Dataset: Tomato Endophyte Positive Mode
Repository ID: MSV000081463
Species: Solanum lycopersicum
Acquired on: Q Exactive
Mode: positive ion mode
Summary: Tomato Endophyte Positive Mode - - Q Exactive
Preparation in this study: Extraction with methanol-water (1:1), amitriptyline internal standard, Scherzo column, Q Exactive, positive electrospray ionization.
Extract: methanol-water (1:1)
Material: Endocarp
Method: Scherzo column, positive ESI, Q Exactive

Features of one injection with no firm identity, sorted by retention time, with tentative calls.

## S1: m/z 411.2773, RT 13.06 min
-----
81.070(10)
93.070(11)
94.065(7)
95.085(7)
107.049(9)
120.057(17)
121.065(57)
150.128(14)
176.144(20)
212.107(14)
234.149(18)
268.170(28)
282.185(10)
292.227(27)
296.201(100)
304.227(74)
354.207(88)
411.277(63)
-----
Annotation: Small ions: 150.128 C10H16N+, 121.065 C8H9O+, 107.049 C7H7O+, 95.085 C7H11+, 94.065 C6H8N+, 93.070 C7H9+, 81.070 C6H9+.

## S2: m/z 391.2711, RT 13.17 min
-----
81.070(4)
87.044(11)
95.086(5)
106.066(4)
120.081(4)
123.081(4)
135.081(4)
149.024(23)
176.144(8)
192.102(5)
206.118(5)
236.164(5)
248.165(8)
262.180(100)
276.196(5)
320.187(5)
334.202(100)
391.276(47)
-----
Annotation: Small ions: 87.044 C4H7O2+. Tentative formulas, best first: C21H35N4O3+ (score 0.47, explains 93%).

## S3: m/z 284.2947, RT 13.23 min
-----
70.066(11) (C4H8N+)
71.086(4) (C5H11+)
81.070(3) (C6H9+)
83.086(9) (C6H11+)
84.081(10) (C5H10N+)
85.101(2) (C6H13+ (loss of C12H25NO))
93.070(1) (C7H9+ (loss of C11H29NO))
95.086(2) (C7H11+ (loss of C11H27NO))
97.101(4) (C7H13+ (loss of C11H25NO))
98.096(1) (C6H12N+ (loss of C12H26O))
109.101(1) (C8H13+ (loss of C10H25NO))
111.044(1)
119.049(1)
121.065(9)
147.044(19)
183.029(1)
266.284(3) (C18H36N+ (loss of H2O))
284.295(100) (precursor)
-----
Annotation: Ion C18H38NO+, likely [M+H]+ of C18H37NO; structure open. Confidence 0.82.
